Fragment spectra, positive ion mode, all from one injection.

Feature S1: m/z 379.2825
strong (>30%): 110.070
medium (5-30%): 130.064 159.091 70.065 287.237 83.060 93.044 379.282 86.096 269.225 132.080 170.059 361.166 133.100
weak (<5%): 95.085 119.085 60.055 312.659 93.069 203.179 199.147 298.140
Low-mass fragments fit 159.091 C10H11N2+, 133.100 C10H13+, 132.080 C9H10N+, 130.064 C9H8N+, 110.070 C5H8N3+, 93.044 C5H5N2+, 86.096 C5H12N+, 83.060 C4H7N2+, 70.065 C4H8N+. Formula: undetermined. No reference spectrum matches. It comes off at 10.6 min.

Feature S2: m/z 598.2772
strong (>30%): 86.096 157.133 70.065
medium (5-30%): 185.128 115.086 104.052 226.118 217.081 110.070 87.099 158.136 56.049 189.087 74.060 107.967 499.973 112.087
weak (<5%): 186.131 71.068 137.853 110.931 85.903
Low-mass fragments fit 157.133 C8H17N2O+, 115.086 C5H11N2O+, 110.070 C5H8N3+, 86.096 C5H12N+, 74.060 C3H8NO+, 70.065 C4H8N+, 56.049 C3H6N+. Formula: undetermined. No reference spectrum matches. It comes off at 11.7 min.

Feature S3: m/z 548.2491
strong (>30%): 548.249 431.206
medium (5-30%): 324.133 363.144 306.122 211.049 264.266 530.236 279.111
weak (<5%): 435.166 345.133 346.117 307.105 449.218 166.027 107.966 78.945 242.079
Neutral losses: H2O to 530.236. Formula: undetermined. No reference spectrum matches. It comes off at 9.3 min.

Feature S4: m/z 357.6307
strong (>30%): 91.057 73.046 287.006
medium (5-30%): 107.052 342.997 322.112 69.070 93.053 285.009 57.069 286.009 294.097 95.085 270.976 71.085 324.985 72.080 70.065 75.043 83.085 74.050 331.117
Low-mass fragments fit 95.085 C7H11+, 83.085 C6H11+, 72.080 C4H10N+, 71.085 C5H11+, 70.065 C4H8N+, 69.070 C5H9+, 57.069 C4H9+. Formula: undetermined. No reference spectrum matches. It comes off at 8.7 min.

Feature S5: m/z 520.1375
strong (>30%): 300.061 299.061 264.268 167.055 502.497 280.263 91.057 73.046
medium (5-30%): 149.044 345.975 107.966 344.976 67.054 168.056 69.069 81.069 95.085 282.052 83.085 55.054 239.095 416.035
Low-mass fragments fit 95.085 C7H11+, 83.085 C6H11+, 81.069 C6H9+, 69.069 C5H9+, 67.054 C5H7+, 55.054 C4H7+. Formula: undetermined. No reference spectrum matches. It comes off at 11.6 min.

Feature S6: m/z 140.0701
strong (>30%): 114.091 84.080 [C5H10N+] 96.080 [C6H10N+] 70.065 [C4H8N+]
medium (5-30%): 68.049 [C4H6N+] 96.044 [C5H6NO+] 55.054 [C4H7+] 86.059 [C4H8NO+] 82.064 [C5H8N+] 69.069 [C5H9+] 115.053 58.065 [C3H8N+] 72.080 56.049 [C3H6N+] 124.075 114.054 [C5H8NO2+] 56.964 53.038 [C4H5+] 80.049 [C5H6N+] 100.075 98.060 [C5H8NO+] 71.049 [C4H7O+]
Composition C7H10NO2+; not identified further. It comes off at 8.8 min.

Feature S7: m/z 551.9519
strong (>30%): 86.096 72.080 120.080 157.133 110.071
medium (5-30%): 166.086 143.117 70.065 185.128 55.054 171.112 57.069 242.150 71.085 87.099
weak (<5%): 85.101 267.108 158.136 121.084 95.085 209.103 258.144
Low-mass fragments fit 143.117 C7H15N2O+, 120.080 C8H10N+, 110.071 C5H8N3+, 86.096 C5H12N+, 72.080 C4H10N+, 71.085 C5H11+, 70.065 C4H8N+, 57.069 C4H9+, 55.054 C4H7+. Formula: undetermined. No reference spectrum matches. It comes off at 12.1 min.

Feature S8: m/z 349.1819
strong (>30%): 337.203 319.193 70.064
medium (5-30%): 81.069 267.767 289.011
Low-mass fragments fit 81.069 C6H9+, 70.064 C4H8N+. Formula: undetermined. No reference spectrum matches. It comes off at 8.6 min.

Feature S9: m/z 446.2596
strong (>30%): 91.057 73.046 159.112 [C7H15N2O2+] 101.070 [C4H9N2O+] 361.025 242.149 [C11H20N3O3+] 243.152 244.136 160.115 72.080 [C4H10N+] 167.054 84.044 [C4H6NO+]
medium (5-30%): 86.096 [C5H12N+] 197.128 [C10H17N2O2+] 359.027 187.107 [C8H15N2O3+] 60.044 [C2H6NO+] 243.131 [C9H17N5O3+•] 149.044 70.065 [C4H8N+] 102.074 132.101 [C6H14NO2+]
Ion C19H36N5O7+, likely [M+H]+ of C19H35N5O7; structure open. Likely class: Carboxylic acids and derivatives. This scan alone may not settle the call. It comes off at 9.5 min.
Chance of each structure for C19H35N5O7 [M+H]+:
CC(C)CC(NC(=O)C(CCC(N)=O)NC(=O)C(NC(=O)C(N)CO)C(C)C)C(=O)O (in silico) (10%)
not listed (90%)

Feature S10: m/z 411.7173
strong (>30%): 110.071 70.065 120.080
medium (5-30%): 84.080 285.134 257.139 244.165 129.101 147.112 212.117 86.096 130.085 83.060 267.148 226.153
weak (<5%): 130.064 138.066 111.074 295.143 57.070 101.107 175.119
Low-mass fragments fit 147.112 C6H15N2O2+, 130.085 C6H12NO2+, 129.101 C6H13N2O+, 120.080 C8H10N+, 110.071 C5H8N3+, 86.096 C5H12N+, 84.080 C5H10N+, 83.060 C4H7N2+, 70.065 C4H8N+. Formula: undetermined. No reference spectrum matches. It comes off at 12.0 min.

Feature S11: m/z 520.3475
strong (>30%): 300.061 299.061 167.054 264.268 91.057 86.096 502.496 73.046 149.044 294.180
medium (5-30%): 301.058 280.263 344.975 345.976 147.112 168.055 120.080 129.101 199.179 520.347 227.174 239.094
Ion C27H46N5O5+, likely [M+H]+ of C27H45N5O5; structure open. It comes off at 10.5 min.

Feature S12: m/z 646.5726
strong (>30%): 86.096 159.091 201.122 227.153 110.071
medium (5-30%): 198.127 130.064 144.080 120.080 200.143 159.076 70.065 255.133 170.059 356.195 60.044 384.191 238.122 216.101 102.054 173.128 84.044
Low-mass fragments fit 159.091 C10H11N2+, 159.076 C6H11N2O3+, 144.080 C10H10N+, 130.064 C9H8N+, 120.080 C8H10N+, 110.071 C5H8N3+, 102.054 C4H8NO2+, 86.096 C5H12N+, 84.044 C4H6NO+, 70.065 C4H8N+, 60.044 C2H6NO+. Formula: undetermined. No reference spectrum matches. It comes off at 12.1 min.

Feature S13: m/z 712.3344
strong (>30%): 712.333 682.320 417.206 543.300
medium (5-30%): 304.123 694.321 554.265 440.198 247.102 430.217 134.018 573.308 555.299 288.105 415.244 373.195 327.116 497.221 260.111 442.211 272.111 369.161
Neutral losses: H2O to 694.321, CH2O to 682.320. Formula: undetermined. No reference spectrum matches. It comes off at 8.7 min.

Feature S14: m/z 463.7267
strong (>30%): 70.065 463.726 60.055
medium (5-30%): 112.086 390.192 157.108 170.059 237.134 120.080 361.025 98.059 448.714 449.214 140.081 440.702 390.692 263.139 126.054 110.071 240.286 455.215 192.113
Low-mass fragments fit 157.108 C6H13N4O+, 140.081 C6H10N3O+, 126.054 C6H8NO2+, 120.080 C8H10N+, 112.086 C5H10N3+, 110.071 C5H8N3+, 98.059 C5H8NO+, 70.065 C4H8N+. Formula: undetermined. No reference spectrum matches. It comes off at 11.7 min.

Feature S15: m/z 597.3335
strong (>30%): 225.097 [C9H13N4O3+] 226.100
medium (5-30%): 339.184 208.071 [C9H10N3O3+] 338.181 [C17H26N2O5+•] 110.071 [C5H8N3+] 86.096 [C5H12N+] 197.103 [C8H13N4O2+] 396.205 209.074 166.060 [C7H8N3O2+] 509.290 198.105 152.081 [C7H10N3O+] 167.092 [C7H11N4O+] 195.087 481.297 179.092 [C8H11N4O+] 337.171 [C13H21N8O3+] 321.174 [C12H25N4O6+]
weak (<5%): 395.200 [C17H27N6O5+] 336.167
Ion C26H45N8O8+, likely [M+H]+ of C26H44N8O8; structure open. This scan alone may not settle the call. It comes off at 8.7 min.

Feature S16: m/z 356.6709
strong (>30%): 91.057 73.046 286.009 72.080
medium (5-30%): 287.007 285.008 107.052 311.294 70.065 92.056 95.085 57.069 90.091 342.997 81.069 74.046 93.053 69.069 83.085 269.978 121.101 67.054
Low-mass fragments fit 95.085 C7H11+, 90.091 C4H12NO+, 83.085 C6H11+, 81.069 C6H9+, 72.080 C4H10N+, 70.065 C4H8N+, 69.069 C5H9+, 67.054 C5H7+, 57.069 C4H9+. Formula: undetermined. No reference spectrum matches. It comes off at 8.7 min.

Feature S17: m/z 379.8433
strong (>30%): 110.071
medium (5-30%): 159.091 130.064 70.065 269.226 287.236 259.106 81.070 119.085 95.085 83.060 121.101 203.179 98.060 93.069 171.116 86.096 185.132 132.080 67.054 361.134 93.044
Low-mass fragments fit 171.116 C13H15+, 159.091 C10H11N2+, 132.080 C9H10N+, 130.064 C9H8N+, 121.101 C9H13+, 119.085 C9H11+, 110.071 C5H8N3+, 98.060 C5H8NO+, 95.085 C7H11+, 93.069 C7H9+, 93.044 C5H5N2+, 86.096 C5H12N+, 83.060 C4H7N2+, 81.070 C6H9+, 70.065 C4H8N+, 67.054 C5H7+. Formula: undetermined. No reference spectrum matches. It comes off at 10.8 min.

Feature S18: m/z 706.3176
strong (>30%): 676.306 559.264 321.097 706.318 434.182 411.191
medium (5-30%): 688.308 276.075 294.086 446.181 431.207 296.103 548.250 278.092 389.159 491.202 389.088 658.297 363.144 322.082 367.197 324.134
Neutral losses: CH2O to 676.306. Tentative formulas, best first: C39H47F2N3O5P+ (100% of fragment height); C40H47ClF2N3O4+ (100% of fragment height). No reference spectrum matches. It comes off at 8.7 min.

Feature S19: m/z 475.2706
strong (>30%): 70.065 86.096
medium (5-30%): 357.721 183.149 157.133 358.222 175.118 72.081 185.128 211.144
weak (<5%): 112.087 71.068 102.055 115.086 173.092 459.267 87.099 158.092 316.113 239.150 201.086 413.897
Low-mass fragments fit 86.096 C5H12N+, 72.081 C4H10N+, 70.065 C4H8N+. Formula: undetermined. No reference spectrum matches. It comes off at 10.3 min.

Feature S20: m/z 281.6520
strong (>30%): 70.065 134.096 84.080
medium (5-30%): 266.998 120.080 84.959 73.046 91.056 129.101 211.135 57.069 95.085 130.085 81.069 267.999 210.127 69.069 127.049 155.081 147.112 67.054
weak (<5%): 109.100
Low-mass fragments fit 81.069 C6H9+, 70.065 C4H8N+, 69.069 C5H9+, 67.054 C5H7+, 57.069 C4H9+. Formula: undetermined. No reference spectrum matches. It comes off at 11.9 min.

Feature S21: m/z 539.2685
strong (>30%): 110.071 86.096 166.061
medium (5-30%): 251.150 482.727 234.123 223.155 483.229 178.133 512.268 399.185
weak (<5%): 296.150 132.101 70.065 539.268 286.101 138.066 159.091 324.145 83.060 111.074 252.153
Low-mass fragments fit 110.071 C5H8N3+, 86.096 C5H12N+. Formula: undetermined. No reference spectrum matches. It comes off at 12.1 min.

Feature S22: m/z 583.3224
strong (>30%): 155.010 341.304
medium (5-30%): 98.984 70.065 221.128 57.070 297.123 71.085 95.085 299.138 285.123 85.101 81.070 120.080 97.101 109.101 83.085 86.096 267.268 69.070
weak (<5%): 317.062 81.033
Low-mass fragments fit 120.080 C8H10N+, 109.101 C8H13+, 97.101 C7H13+, 95.085 C7H11+, 86.096 C5H12N+, 85.101 C6H13+, 83.085 C6H11+, 81.070 C6H9+, 71.085 C5H11+, 70.065 C4H8N+, 69.070 C5H9+, 57.070 C4H9+. Formula: undetermined. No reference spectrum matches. It comes off at 12.3 min.

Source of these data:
Organism or sample type: Homo sapiens
Mass spectrometer: Orbitrap Fusion Lumos
Run details: group: suite 3 material C; material: plasma (NIST RM 8231 suite); extract: cold ethanol protein precipitation; method: C18 HSS T3, positive mode
Study: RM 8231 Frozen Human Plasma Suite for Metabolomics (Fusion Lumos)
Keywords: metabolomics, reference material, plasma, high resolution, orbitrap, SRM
